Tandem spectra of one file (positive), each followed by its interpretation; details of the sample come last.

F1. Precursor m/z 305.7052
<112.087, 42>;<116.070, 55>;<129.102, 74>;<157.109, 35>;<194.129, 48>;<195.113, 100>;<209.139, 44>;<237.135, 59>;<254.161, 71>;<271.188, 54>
Not annotated. Elutes at 1.5 min.

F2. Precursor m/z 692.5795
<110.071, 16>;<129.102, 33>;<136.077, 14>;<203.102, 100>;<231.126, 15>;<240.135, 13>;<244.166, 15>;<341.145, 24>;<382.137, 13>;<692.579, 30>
By mass alone: 110.071 C5H8N3+. Possible markers: 110.071 (histidine immonium). Elutes at 2.3 min.

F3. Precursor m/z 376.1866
<91.053, 6> [C7H7+];<116.071, 32> [C5H10NO2+];<119.053, 9>;<136.076, 100> [C8H10NO+];<137.079, 12>;<164.066, 5> [C4H10N3O4+];<233.128, 82> [C13H17N2O2+];<234.131, 23>;<261.118, 9>;<279.136, 12> [C17H17N3O+•]
[M+H]+ of C19H25N3O5; a weak lead is Pro-Tyr-Pro, O=C(NC(Cc1ccc(O)cc1)C(=O)N1CCCC1C(=O)O)C1CCCN1 or something close to it. Estimated probability 0.62. Elutes at 1.2 min.
Candidates for C19H25N3O5 [M+H]+, with the chance of each: Pro-Tyr-Pro, O=C(NC(Cc1ccc(O)cc1)C(=O)N1CCCC1C(=O)O)C1CCCN1: 62%; Tyr-Pro-Pro, NC(Cc1ccc(O)cc1)C(=O)N1CCCC1C(=O)N1CCCC1C(=O)O: 8%; other: 30%

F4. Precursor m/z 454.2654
<147.076, 17> [C5H11N2O3+];<183.147, 28>;<211.145, 19> [C11H19N2O2+];<226.115, 17>;<227.109, 18>;<230.110, 22>;<244.128, 100> [C10H18N3O4+];<245.129, 18>;<341.182, 50> [C15H25N4O5+];<345.174, 15>
Ion formula probably C21H36N5O6+. Estimated probability 0.76. Elutes at 1.1 min.

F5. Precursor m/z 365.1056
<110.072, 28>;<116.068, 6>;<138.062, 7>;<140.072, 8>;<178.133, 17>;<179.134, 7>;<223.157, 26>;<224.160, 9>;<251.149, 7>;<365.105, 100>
Unassigned. Elutes at 1.1 min.

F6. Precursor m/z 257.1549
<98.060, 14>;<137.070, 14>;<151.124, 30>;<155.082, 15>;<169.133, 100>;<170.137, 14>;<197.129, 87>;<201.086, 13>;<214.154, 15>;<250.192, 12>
Unassigned. Elutes at 1.8 min.

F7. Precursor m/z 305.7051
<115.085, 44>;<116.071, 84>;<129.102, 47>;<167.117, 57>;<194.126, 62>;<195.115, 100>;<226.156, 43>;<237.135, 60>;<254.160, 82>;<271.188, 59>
Unassigned. Elutes at 1.5 min.

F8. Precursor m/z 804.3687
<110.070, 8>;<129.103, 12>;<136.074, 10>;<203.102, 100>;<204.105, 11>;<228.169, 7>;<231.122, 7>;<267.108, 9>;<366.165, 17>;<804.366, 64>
By mass alone: 129.103 C6H13N2O+, 110.070 C5H8N3+. Elutes at 2.2 min.

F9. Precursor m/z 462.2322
<151.045, 9>;<169.056, 16>;<226.121, 9>;<319.173, 24> [C14H24N4NaO3+];<347.168, 22> [C15H24N4NaO4+];<348.155, 14>;<363.172, 10>;<365.180, 92>;<366.186, 9>;<462.230, 100> [C20H33N5NaO6+ (precursor)]
Ion formula probably C20H33N5NaO6+. Estimated probability 0.60. Elutes at 1.3 min.

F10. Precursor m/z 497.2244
<136.075, 23> [C8H10NO+];<144.065, 42> [C6H10NO3+];<153.066, 18> [C7H9N2O2+];<165.058, 16> [C12H7N+•];<182.081, 25> [C9H12NO3+];<189.085, 49>;<199.070, 100>;<217.081, 47> [C8H13N2O5+];<281.153, 26> [C19H21O2+];<298.139, 26> [C13H20N3O5+]
C22H33N4O9+; most likely C22H32N4O9 as [M+H]+. No structure assigned. Estimated probability 0.92. Elutes at 1.5 min.

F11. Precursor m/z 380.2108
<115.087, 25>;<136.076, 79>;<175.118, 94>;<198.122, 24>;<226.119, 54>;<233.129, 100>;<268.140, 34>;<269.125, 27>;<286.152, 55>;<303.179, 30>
By mass alone: 115.087 C5H11N2O+. Elutes at 2.0 min.

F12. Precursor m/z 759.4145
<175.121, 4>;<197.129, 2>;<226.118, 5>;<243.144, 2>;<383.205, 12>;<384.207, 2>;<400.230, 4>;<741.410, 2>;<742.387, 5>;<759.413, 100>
Precursor loses NH3 to 742.387. Candidate ion formulas, none certain: C39H59N4O11+ 0.09. Elutes at 2.1 min.

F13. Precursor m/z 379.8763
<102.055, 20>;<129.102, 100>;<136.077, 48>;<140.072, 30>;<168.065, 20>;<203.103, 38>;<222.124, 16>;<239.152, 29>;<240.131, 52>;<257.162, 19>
By mass alone: 102.055 C4H8NO2+. Elutes at 1.4 min.

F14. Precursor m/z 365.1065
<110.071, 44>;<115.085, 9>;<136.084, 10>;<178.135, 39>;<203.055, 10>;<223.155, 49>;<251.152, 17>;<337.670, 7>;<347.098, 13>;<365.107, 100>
By mass alone: 110.071 C5H8N3+. Possible markers: 110.071 (histidine immonium). Elutes at 1.1 min.

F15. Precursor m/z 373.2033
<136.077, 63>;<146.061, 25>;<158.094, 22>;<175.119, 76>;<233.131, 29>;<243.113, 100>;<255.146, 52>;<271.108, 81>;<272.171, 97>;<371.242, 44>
No annotation. Elutes at 2.4 min.

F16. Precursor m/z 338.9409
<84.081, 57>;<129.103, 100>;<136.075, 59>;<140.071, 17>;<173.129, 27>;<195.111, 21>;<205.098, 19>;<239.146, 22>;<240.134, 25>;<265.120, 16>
By mass alone: 84.081 C5H10N+. Possible markers: 84.081 (lysine or pipecolate immonium). Elutes at 2.3 min.

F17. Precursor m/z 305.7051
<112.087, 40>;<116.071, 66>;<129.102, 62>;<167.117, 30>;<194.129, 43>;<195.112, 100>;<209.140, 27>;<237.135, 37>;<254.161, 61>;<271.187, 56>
Not annotated. Elutes at 1.5 min.

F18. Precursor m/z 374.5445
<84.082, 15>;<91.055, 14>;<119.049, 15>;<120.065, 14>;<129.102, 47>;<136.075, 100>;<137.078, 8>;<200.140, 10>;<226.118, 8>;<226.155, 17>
By mass alone: 129.102 C6H13N2O+, 120.065 C4H10NO3+, 91.055 C7H7+, 84.082 C5H10N+. Possible markers: 84.082 (lysine or pipecolate immonium). Elutes at 2.2 min.

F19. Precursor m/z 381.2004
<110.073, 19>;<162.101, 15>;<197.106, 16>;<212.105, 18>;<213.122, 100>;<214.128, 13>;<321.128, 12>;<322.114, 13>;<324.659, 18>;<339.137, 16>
No annotation. Elutes at 1.8 min.

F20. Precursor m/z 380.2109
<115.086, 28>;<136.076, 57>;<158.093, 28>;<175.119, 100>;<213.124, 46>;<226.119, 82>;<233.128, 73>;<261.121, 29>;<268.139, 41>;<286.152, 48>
By mass alone: 136.076 C8H10NO+, 115.086 C5H11N2O+. Possible markers: 136.076 (tyrosine immonium). Elutes at 2.0 min.

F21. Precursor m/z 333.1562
<130.066, 21> [C9H8N+];<132.078, 16>;<146.060, 44> [C9H8NO+];<159.092, 29> [C10H11N2+];<170.059, 22> [C11H8NO+];<188.070, 100> [C9H8N4O+•];<189.074, 15>;<225.098, 13> [C9H13N4O3+];<270.127, 20>;<315.145, 27> [C16H19N4O3+ (H2O lost)]
[M+H]+ of C16H20N4O4; a weak lead is Glutaminyl-tryptophan, NC(=O)CCC(N)C(=O)NC(Cc1c[nH]c2ccccc12)C(=O)O or something close to it. Estimated probability 0.60. Elutes at 1.6 min.
Candidates for C16H20N4O4 [M+H]+, with the chance of each: Glutaminyl-tryptophan, NC(=O)CCC(N)C(=O)NC(Cc1c[nH]c2ccccc12)C(=O)O: 60%; NC(=O)C(N)CCC(=O)NC(Cc1c[nH]c2ccccc12)C(=O)O: 4%; other: 36%

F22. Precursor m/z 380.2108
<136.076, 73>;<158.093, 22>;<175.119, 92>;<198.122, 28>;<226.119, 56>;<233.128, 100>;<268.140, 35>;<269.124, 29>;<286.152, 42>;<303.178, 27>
By mass alone: 136.076 C8H10NO+. Possible markers: 136.076 (tyrosine immonium). Elutes at 2.1 min.

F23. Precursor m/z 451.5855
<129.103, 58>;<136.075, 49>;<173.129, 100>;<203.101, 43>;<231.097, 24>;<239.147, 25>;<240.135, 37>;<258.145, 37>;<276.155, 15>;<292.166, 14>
By mass alone: 129.103 C6H13N2O+. Elutes at 2.3 min.

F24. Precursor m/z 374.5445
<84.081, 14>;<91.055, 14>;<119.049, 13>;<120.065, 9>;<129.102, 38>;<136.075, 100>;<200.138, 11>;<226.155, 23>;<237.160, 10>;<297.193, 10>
By mass alone: 120.065 C4H10NO3+, 84.081 C5H10N+. Elutes at 2.1 min.

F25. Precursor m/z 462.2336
<169.059, 12> [C5H10N2NaO3+];<227.101, 5> [C8H16N2NaO4+];<237.121, 8> [C10H18N2NaO3+];<266.112, 6> [C10H17N3NaO4+];<319.173, 25> [C14H24N4NaO3+];<320.161, 10>;<347.170, 10>;<365.179, 52> [C15H26N4NaO5+ (C5H7NO lost)];<366.180, 7>;<462.233, 100> [C20H33N5NaO6+ (precursor)]
Ion formula probably C20H33N5NaO6+. This scan alone may not settle the call. Estimated probability 0.81. Elutes at 1.5 min.

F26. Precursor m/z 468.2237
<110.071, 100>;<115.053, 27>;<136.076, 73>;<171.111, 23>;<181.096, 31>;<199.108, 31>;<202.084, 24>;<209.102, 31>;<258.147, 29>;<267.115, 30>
By mass alone: 110.071 C5H8N3+. Possible markers: 110.071 (histidine immonium). Elutes at 2.3 min.

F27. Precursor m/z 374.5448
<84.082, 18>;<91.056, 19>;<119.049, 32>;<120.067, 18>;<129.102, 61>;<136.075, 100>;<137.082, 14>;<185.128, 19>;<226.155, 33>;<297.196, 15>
By mass alone: 84.082 C5H10N+. Possible markers: 84.082 (lysine or pipecolate immonium). Elutes at 2.1 min.

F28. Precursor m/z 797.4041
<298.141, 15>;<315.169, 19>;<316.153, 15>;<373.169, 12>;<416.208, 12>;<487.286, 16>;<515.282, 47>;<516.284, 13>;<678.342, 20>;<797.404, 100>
Unassigned. Elutes at 1.0 min.

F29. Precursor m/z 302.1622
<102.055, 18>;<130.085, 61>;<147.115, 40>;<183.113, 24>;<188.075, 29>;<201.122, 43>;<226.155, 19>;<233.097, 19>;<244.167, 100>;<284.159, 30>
By mass alone: 102.055 C4H8NO2+. Elutes at 2.0 min.

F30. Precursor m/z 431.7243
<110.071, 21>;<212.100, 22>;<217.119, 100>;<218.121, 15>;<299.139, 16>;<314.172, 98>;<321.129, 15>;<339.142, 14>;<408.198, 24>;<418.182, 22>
By mass alone: 110.071 C5H8N3+. Possible markers: 110.071 (histidine immonium). Elutes at 1.8 min.

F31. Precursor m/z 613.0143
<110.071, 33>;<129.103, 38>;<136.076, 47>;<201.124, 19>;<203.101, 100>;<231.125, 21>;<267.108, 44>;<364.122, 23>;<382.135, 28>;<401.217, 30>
By mass alone: 136.076 C8H10NO+, 110.071 C5H8N3+. Possible markers: 136.076 (tyrosine immonium), 110.071 (histidine immonium). Elutes at 2.3 min.

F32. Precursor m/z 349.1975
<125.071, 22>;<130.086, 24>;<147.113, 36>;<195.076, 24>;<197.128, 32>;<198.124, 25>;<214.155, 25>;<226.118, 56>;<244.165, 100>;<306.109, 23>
By mass alone: 147.113 C6H15N2O2+, 125.071 C6H9N2O+. Elutes at 2.3 min.

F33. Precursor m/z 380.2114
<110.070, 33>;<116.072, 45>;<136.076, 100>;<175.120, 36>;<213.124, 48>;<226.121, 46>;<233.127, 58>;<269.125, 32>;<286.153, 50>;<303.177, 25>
By mass alone: 136.076 C8H10NO+. Possible markers: 136.076 (tyrosine immonium). Elutes at 2.0 min.

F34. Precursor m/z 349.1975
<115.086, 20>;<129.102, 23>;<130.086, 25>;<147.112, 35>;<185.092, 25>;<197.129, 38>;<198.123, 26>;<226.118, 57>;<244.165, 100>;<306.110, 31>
By mass alone: 147.112 C6H15N2O2+, 115.086 C5H11N2O+. Elutes at 2.3 min.

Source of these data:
Source: Homo sapiens
Instrument: maXis
Extract: methanol-water (4:1)
Clinical group: healthy
Material: breast milk
Method: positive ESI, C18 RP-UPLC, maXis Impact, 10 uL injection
